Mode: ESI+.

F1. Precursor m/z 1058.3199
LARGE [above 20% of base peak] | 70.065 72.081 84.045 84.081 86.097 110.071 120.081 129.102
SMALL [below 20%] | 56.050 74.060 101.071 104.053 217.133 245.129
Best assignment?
Fragments with one fitting formula: 129.102 C6H13N2O+, 120.081 C8H10N+, 110.071 C5H8N3+, 101.071 C4H9N2O+, 86.097 C5H12N+, 84.081 C5H10N+, 84.045 C4H6NO+, 74.060 C3H8NO+, 72.081 C4H10N+, 70.065 C4H8N+, 56.050 C3H6N+. No confident formula. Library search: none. Retention time: 270 s.

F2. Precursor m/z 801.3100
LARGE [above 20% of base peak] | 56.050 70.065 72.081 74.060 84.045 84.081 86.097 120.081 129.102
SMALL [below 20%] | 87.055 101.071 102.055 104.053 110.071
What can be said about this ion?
Fragments with one fitting formula: 129.102 C6H13N2O+, 120.081 C8H10N+, 110.071 C5H8N3+, 102.055 C4H8NO2+, 87.055 C3H7N2O+, 86.097 C5H12N+, 84.081 C5H10N+, 84.045 C4H6NO+, 74.060 C3H8NO+, 72.081 C4H10N+, 70.065 C4H8N+, 56.050 C3H6N+. No confident formula. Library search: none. Retention time: 248 s.

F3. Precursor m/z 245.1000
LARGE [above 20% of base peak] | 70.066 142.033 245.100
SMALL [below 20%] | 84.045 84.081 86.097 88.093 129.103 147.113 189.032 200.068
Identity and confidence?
Fragments with one fitting formula: 129.103 C6H13N2O+, 86.097 C5H12N+, 84.081 C5H10N+, 84.045 C4H6NO+, 70.066 C4H8N+. No confident formula. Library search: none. Retention time: 28 s.

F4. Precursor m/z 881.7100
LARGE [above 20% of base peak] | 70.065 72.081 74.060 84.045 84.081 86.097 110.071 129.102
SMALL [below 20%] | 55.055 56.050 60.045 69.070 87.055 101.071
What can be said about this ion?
Fragments with one fitting formula: 129.102 C6H13N2O+, 110.071 C5H8N3+, 101.071 C4H9N2O+, 87.055 C3H7N2O+, 86.097 C5H12N+, 84.081 C5H10N+, 84.045 C4H6NO+, 74.060 C3H8NO+, 72.081 C4H10N+, 70.065 C4H8N+, 69.070 C5H9+, 60.045 C2H6NO+, 56.050 C3H6N+, 55.055 C4H7+. No confident formula. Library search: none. Retention time: 228 s.

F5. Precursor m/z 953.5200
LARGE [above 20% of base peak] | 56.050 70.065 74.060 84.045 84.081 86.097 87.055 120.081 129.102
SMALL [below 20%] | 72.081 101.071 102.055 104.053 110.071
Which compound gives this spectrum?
Fragments with one fitting formula: 129.102 C6H13N2O+, 120.081 C8H10N+, 110.071 C5H8N3+, 102.055 C4H8NO2+, 101.071 C4H9N2O+, 87.055 C3H7N2O+, 86.097 C5H12N+, 84.081 C5H10N+, 84.045 C4H6NO+, 74.060 C3H8NO+, 72.081 C4H10N+, 70.065 C4H8N+, 56.050 C3H6N+. No confident formula. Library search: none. Retention time: 270 s.

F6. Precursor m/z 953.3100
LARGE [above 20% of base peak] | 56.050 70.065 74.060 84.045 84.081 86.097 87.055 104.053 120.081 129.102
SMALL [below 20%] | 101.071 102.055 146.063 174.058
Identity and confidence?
Fragments with one fitting formula: 129.102 C6H13N2O+, 120.081 C8H10N+, 102.055 C4H8NO2+, 101.071 C4H9N2O+, 87.055 C3H7N2O+, 86.097 C5H12N+, 84.081 C5H10N+, 84.045 C4H6NO+, 74.060 C3H8NO+, 70.065 C4H8N+, 56.050 C3H6N+. No confident formula. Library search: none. Retention time: 245 s.

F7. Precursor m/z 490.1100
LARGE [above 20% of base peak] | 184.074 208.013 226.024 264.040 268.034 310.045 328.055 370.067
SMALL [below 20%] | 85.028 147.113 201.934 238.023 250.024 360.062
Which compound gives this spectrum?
Fragments with one fitting formula: 147.113 C6H15N2O2+, 85.028 C4H5O2+. Formula candidates: C22H24N3O6S2+ (score 0.08, explains 93%). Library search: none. Retention time: 16 s.

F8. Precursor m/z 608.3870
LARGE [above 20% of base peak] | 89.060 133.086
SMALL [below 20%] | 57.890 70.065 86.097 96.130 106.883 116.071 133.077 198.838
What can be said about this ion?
Tentatively HO-PEG13-OH, OCCOCCOCCOCCOCCOCCOCCOCCOCCOCCOCCOCCOCCO or a related isomer (C26H54O14, [M+NH4]+). Confidence 0.61. Retention time: 182 s.
Peak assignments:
89.060: C4H9O2+
133.086: C6H13O3+
Structure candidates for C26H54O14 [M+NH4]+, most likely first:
0.39 HO-PEG13-OH, OCCOCCOCCOCCOCCOCCOCCOCCOCCOCCOCCOCCOCCO
0.61 other

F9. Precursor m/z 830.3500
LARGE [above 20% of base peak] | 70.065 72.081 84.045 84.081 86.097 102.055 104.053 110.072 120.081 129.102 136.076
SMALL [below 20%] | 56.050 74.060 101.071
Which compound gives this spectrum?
Fragments with one fitting formula: 136.076 C8H10NO+, 129.102 C6H13N2O+, 120.081 C8H10N+, 102.055 C4H8NO2+, 101.071 C4H9N2O+, 86.097 C5H12N+, 84.081 C5H10N+, 84.045 C4H6NO+, 74.060 C3H8NO+, 72.081 C4H10N+, 70.065 C4H8N+, 56.050 C3H6N+. No confident formula. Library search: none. Retention time: 235 s.

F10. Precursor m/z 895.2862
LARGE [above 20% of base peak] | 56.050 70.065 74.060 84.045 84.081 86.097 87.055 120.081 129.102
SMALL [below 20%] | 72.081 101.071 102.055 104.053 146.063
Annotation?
Fragments with one fitting formula: 129.102 C6H13N2O+, 120.081 C8H10N+, 102.055 C4H8NO2+, 101.071 C4H9N2O+, 87.055 C3H7N2O+, 86.097 C5H12N+, 84.081 C5H10N+, 84.045 C4H6NO+, 74.060 C3H8NO+, 72.081 C4H10N+, 70.065 C4H8N+, 56.050 C3H6N+. No confident formula. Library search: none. Retention time: 249 s.

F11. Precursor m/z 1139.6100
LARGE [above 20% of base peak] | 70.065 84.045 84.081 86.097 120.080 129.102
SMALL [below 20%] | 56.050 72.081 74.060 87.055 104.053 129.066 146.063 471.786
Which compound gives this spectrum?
Fragments with one fitting formula: 129.102 C6H13N2O+, 129.066 C5H9N2O2+, 87.055 C3H7N2O+, 86.097 C5H12N+, 84.081 C5H10N+, 84.045 C4H6NO+, 74.060 C3H8NO+, 72.081 C4H10N+, 70.065 C4H8N+, 56.050 C3H6N+. No confident formula. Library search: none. Retention time: 254 s.

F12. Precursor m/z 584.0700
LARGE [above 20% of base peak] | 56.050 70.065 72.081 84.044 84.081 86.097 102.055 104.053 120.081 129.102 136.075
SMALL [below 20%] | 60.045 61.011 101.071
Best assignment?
Fragments with one fitting formula: 129.102 C6H13N2O+, 120.081 C8H10N+, 102.055 C4H8NO2+, 101.071 C4H9N2O+, 86.097 C5H12N+, 84.081 C5H10N+, 84.044 C4H6NO+, 72.081 C4H10N+, 70.065 C4H8N+, 60.045 C2H6NO+, 56.050 C3H6N+. No confident formula. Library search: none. Retention time: 238 s.

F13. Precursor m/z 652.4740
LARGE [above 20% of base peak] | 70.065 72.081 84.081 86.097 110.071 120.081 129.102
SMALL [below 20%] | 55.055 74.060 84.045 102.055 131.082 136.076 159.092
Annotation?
Fragments with one fitting formula: 159.092 C10H11N2+, 136.076 C8H10NO+, 131.082 C5H11N2O2+, 129.102 C6H13N2O+, 120.081 C8H10N+, 110.071 C5H8N3+, 102.055 C4H8NO2+, 86.097 C5H12N+, 84.081 C5H10N+, 84.045 C4H6NO+, 74.060 C3H8NO+, 72.081 C4H10N+, 70.065 C4H8N+, 55.055 C4H7+. No confident formula. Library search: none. Retention time: 275 s.

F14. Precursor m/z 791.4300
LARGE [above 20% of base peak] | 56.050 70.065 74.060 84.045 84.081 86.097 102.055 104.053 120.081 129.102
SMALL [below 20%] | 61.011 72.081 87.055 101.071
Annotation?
Fragments with one fitting formula: 129.102 C6H13N2O+, 120.081 C8H10N+, 102.055 C4H8NO2+, 101.071 C4H9N2O+, 87.055 C3H7N2O+, 86.097 C5H12N+, 84.081 C5H10N+, 84.045 C4H6NO+, 74.060 C3H8NO+, 72.081 C4H10N+, 70.065 C4H8N+, 56.050 C3H6N+. No confident formula. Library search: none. Retention time: 247 s.

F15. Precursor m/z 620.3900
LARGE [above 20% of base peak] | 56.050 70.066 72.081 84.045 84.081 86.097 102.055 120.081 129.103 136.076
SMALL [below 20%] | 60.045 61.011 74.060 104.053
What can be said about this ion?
Fragments with one fitting formula: 136.076 C8H10NO+, 129.103 C6H13N2O+, 120.081 C8H10N+, 102.055 C4H8NO2+, 86.097 C5H12N+, 84.081 C5H10N+, 84.045 C4H6NO+, 74.060 C3H8NO+, 72.081 C4H10N+, 70.066 C4H8N+, 60.045 C2H6NO+, 56.050 C3H6N+. Formula candidates: C33H54N3O8+ (score 0.46, explains 90%). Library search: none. Retention time: 269 s.

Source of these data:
Organism or sample type: Mus musculus
Mass spectrometer: Q Exactive
Preparation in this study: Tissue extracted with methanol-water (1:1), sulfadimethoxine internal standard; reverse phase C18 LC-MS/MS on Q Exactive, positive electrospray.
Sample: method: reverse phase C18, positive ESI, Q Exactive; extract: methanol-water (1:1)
Project: ABX 3D Mouse Plates 1-16
